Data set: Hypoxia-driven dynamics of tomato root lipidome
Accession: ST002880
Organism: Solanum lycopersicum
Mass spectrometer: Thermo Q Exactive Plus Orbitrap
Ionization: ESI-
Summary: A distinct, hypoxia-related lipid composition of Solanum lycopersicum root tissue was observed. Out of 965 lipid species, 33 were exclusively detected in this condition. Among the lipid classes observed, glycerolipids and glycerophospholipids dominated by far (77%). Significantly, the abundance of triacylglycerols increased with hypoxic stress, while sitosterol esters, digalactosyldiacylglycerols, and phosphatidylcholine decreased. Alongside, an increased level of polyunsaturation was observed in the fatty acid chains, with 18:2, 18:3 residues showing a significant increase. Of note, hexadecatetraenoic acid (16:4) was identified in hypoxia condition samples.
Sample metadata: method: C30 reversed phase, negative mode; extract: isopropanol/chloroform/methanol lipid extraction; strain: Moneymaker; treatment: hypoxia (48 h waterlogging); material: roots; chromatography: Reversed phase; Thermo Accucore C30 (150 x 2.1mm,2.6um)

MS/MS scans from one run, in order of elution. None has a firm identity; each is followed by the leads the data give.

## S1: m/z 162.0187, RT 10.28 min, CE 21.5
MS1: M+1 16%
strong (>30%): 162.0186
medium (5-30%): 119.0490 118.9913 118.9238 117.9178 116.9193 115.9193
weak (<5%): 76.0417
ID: Likely inorganic or metal-containing ion.

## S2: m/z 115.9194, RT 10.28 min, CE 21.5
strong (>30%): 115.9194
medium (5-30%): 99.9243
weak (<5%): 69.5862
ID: Likely inorganic or metal-containing ion. A better scan would help confirm this.

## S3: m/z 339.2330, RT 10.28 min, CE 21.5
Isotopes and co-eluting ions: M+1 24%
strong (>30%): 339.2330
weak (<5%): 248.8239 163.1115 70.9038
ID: Ion formula probably C23H31O2-.

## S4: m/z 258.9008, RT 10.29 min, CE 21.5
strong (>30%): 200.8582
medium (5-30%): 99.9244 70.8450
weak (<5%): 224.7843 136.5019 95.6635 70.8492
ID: Likely inorganic or metal-containing ion. A better scan would help confirm this.

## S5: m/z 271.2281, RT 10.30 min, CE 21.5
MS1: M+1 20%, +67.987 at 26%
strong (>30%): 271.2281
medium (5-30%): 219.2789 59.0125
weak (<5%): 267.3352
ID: Ion formula probably C16H31O3-.

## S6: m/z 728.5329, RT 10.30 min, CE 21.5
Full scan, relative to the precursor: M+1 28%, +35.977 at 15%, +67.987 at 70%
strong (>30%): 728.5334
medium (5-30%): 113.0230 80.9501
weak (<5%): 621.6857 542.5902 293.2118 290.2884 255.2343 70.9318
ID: Ion formula probably C40H74NO10-. A better scan would help confirm this.

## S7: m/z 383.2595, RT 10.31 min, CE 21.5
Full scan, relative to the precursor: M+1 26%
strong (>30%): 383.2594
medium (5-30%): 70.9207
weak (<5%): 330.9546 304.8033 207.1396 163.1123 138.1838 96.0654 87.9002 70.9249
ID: The ion is C25H35O3-. A better scan would help confirm this.

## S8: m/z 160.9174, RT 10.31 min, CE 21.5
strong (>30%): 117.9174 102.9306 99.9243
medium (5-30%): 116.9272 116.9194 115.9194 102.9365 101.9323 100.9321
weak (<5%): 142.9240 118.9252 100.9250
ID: Likely inorganic or metal-containing ion. The spectrum may be mixed.

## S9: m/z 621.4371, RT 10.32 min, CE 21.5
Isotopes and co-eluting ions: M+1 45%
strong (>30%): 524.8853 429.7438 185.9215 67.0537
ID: Ion formula probably C36H61O8-. Some main peaks are unassigned, so the spectrum may be mixed.

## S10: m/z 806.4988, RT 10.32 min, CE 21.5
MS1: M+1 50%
strong (>30%): 806.4979 [C44H73NO10P- (precursor)] 277.2172 [C18H29O2-]
weak (<5%): 760.4537 [C42H67NO9P- (C2H6O lost)] 638.5294 624.3404 546.2714 544.2556 532.4495 279.2335 156.9551 84.9465
ID: Probably PS 38:6, C44H74NO10P, as [M-H]-.

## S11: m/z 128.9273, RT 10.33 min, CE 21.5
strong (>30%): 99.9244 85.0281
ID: Likely inorganic or metal-containing ion. A better scan would help confirm this. The spectrum may be mixed.

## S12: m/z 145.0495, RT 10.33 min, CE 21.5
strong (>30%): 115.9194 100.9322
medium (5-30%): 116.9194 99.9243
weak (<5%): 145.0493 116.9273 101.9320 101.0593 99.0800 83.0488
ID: Likely inorganic or metal-containing ion. The spectrum may be mixed.

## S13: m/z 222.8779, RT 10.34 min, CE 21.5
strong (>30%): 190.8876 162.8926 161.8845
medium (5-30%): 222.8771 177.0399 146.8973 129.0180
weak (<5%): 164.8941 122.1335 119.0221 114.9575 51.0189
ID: Likely inorganic or metal-containing ion.

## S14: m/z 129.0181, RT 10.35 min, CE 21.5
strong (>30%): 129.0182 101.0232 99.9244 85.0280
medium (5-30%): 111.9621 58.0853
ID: Likely inorganic or metal-containing ion. A better scan would help confirm this. The spectrum may be mixed.

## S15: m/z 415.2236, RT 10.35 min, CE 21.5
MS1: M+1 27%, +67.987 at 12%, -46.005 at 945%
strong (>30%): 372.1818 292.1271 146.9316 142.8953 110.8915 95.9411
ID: Ion formula probably C23H31N2O5-. This ion alone may not settle the call. Some main peaks are unassigned, so the spectrum may be mixed.

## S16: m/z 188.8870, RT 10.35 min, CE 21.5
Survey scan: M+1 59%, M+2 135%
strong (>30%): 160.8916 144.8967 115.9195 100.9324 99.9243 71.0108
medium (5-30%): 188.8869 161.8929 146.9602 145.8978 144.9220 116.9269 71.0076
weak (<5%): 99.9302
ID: Likely inorganic or metal-containing ion.

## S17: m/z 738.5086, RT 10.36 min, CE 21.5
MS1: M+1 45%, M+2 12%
strong (>30%): 738.5085 [C41H73NO8P- (precursor)] 279.2330 [C18H31O2-]
medium (5-30%): 152.9948
weak (<5%): 476.2780 458.2681 [C23H41NO6P-] 82.0589 69.0479
ID: Ion C41H73NO8P-, likely [M-H]- of C41H74NO8P; structure open. Class: Glycerophospholipids.
Ranked candidates for C41H74NO8P [M-H]-: 0.30 LNAPE 18:2/N-18:2, CCCCCC=CCC=CCCCCCCCC(=O)NCCOP(=O)(O)OCC(O)COC(=O)CCCCCCCC=CCC=CCCCCC; 0.70 none of these

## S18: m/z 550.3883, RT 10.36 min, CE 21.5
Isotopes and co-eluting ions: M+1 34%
strong (>30%): 550.3881 [C28H57NO7P- (precursor)] 353.3427 [C23H45O2-]
medium (5-30%): 196.0375 [C5H11NO5P-]
weak (<5%): 214.0479
ID: A weak lead: LPE 23:0, C28H58NO7P, [M-H]-.

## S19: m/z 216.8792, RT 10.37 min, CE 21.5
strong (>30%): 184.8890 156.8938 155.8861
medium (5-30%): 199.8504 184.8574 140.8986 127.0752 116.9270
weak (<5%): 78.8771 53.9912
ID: Likely inorganic or metal-containing ion.
